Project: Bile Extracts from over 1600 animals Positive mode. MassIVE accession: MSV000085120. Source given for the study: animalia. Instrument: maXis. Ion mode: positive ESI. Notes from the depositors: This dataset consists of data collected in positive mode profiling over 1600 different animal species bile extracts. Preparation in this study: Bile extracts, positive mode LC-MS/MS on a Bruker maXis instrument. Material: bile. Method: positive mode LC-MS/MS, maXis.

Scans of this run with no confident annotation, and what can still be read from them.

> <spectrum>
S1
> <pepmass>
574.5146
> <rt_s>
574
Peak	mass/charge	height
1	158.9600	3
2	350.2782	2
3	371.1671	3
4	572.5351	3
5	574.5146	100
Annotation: Composition C35H69NNaO3+; not identified further. Another ion of the same compound would help confirm this.

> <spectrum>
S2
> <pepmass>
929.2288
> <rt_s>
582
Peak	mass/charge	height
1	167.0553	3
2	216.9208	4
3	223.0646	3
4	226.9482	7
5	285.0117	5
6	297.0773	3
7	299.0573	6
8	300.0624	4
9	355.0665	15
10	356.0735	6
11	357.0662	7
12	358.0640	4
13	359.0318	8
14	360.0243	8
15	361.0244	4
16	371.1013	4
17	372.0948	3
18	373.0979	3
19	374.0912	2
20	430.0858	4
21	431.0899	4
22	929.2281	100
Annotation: Likely siloxane background ion.

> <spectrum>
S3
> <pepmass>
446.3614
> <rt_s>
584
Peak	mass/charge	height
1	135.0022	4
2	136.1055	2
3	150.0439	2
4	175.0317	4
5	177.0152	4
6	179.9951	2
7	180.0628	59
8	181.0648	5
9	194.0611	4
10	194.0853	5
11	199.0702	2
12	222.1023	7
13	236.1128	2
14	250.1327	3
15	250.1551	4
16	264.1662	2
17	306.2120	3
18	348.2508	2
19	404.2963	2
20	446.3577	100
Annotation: Ion formula probably C28H48NO3+.
Ranked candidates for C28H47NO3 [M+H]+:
10% CCCCCCCCCCCCCCCCC1(C)CCc2c(N=O)c(O)c(C)c(C)c2O1
4% Cc1c(C)c2c(c(N=O)c1O)CCC(C)(CCCC(C)CCCC(C)CCCC(C)C)O2
86% other
Assigned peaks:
446.3577 C28H48NO3+ precursor
180.0628 C9H10NO3+

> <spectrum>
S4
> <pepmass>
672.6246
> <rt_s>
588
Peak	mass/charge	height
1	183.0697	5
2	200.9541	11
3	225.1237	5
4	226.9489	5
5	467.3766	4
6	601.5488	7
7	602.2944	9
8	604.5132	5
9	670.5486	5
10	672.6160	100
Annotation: Composition C42H83NNaO3+; not identified further. Another ion of the same compound would help confirm this.

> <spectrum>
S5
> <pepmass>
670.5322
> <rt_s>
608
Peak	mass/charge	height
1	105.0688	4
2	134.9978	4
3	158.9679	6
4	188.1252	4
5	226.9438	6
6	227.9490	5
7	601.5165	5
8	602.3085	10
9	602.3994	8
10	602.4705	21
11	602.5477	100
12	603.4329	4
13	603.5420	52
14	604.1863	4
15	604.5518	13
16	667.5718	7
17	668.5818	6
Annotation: Likely inorganic or metal-containing ion. This scan alone may not settle the call.

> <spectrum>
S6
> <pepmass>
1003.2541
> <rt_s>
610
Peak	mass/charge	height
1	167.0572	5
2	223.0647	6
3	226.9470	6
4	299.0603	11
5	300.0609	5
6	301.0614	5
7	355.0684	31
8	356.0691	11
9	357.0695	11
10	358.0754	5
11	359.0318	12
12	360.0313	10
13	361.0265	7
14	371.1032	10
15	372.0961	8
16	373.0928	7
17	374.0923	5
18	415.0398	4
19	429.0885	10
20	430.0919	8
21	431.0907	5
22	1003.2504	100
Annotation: Likely siloxane background ion.

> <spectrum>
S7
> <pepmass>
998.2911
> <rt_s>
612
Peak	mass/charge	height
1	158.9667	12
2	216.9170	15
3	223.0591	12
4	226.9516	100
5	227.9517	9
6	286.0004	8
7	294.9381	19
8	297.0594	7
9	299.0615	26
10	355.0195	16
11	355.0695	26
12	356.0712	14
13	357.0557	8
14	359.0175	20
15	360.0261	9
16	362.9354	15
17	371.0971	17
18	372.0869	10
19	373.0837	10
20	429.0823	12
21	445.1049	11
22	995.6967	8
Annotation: Likely siloxane background ion. This scan alone may not settle the call.

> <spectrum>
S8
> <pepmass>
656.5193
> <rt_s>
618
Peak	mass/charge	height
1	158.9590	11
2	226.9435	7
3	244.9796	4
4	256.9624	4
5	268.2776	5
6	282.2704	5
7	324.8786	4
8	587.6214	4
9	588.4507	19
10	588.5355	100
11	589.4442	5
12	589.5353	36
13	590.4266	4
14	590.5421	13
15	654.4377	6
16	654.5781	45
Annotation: Likely inorganic or metal-containing ion.

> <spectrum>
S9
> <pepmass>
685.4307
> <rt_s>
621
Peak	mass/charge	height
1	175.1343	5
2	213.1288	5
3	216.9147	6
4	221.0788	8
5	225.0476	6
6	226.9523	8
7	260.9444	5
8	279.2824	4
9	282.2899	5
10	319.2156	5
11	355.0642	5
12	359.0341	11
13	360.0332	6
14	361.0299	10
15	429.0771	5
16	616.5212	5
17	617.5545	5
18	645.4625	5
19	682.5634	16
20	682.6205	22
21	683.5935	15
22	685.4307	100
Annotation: Likely siloxane background ion. This scan alone may not settle the call.

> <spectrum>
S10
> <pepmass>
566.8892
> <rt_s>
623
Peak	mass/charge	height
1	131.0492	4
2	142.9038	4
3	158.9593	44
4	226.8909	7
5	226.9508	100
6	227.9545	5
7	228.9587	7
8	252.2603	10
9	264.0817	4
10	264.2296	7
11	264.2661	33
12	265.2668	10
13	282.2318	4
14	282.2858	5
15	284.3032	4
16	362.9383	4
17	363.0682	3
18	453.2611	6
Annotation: Likely inorganic or metal-containing ion. This scan alone may not settle the call.

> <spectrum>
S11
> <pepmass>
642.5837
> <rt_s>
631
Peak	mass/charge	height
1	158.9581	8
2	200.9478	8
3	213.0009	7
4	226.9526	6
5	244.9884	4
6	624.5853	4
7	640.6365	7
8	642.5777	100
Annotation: Ion formula probably C42H76NO3+. This scan alone may not settle the call.

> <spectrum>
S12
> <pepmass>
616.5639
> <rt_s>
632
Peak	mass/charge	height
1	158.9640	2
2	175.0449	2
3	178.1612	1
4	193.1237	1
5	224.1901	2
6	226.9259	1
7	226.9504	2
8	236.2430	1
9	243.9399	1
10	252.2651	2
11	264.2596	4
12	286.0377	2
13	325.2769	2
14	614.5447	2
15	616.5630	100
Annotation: Ion formula probably C40H74NO3+. This scan alone may not settle the call.

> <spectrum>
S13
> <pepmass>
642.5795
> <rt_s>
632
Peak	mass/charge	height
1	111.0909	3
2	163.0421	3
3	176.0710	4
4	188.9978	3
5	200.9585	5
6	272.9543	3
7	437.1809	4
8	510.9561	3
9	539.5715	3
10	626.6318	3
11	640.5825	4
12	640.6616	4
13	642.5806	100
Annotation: Ion formula probably C42H76NO3+. This scan alone may not settle the call.

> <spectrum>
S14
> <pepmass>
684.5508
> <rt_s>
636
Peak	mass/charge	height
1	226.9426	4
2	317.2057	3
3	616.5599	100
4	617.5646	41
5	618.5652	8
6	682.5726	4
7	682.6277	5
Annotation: Likely inorganic or metal-containing ion.

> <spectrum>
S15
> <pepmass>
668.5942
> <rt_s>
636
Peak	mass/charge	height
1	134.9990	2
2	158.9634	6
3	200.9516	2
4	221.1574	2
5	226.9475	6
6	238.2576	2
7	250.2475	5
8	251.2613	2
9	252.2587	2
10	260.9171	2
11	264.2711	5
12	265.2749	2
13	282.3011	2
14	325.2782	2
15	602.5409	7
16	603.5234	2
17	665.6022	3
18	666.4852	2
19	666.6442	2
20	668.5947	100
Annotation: Ion formula probably C44H78NO3+. This scan alone may not settle the call.

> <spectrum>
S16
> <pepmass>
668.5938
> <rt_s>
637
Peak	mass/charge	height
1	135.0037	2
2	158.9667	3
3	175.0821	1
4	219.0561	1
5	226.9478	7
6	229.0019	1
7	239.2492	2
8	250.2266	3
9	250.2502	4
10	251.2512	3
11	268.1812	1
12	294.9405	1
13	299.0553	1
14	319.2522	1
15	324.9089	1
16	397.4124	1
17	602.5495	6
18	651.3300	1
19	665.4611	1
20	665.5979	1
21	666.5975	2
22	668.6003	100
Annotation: Ion formula probably C44H78NO3+. This scan alone may not settle the call.

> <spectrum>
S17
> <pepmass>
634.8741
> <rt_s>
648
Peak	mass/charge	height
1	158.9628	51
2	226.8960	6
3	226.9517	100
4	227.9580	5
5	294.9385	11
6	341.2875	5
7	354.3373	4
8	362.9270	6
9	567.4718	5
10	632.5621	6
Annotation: Likely inorganic or metal-containing ion.

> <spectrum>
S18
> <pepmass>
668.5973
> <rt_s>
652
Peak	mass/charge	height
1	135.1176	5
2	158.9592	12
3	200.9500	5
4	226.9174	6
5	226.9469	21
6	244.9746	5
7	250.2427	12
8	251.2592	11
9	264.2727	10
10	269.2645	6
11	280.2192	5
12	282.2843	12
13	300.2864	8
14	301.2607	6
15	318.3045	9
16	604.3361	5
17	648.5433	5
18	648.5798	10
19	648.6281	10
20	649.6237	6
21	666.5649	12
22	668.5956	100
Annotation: By mass alone: 135.1176 C10H15+. No confident formula. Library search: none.

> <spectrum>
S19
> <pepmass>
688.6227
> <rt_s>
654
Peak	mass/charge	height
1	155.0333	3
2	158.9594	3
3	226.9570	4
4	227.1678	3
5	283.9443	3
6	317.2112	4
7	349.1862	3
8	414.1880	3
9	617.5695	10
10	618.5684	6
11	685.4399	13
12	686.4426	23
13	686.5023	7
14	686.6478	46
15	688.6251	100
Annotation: Likely inorganic or metal-containing ion. This scan alone may not settle the call.

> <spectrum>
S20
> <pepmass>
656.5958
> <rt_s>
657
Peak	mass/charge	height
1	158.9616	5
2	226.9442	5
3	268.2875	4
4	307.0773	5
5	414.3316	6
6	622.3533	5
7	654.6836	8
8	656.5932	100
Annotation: Ion formula probably C41H79NNaO3+. Another ion of the same compound would help confirm this.

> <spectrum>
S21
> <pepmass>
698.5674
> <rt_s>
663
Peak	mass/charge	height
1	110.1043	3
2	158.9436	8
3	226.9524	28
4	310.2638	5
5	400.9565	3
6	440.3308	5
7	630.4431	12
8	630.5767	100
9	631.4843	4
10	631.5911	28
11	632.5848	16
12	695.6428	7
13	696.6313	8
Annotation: Likely inorganic or metal-containing ion.

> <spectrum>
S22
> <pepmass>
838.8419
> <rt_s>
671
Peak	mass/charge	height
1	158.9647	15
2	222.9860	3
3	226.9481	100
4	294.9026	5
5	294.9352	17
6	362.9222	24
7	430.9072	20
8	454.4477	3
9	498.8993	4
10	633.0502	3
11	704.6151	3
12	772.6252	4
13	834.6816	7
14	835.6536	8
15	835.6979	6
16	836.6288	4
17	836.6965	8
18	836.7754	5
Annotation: Likely salt cluster ion: C12H8O20F6Na11+.
